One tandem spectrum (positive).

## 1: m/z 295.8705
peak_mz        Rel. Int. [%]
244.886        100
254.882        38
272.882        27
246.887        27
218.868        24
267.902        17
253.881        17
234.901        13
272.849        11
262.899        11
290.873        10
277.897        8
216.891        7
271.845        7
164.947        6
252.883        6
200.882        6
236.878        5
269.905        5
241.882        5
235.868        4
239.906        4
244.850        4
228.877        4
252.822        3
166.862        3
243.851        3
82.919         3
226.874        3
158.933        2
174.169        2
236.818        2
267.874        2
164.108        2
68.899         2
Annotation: Likely inorganic or metal-containing ion. Retention time: 14.0 min.

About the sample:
Instrument: LTQ Orbitrap Elite
Run type: blank
Method: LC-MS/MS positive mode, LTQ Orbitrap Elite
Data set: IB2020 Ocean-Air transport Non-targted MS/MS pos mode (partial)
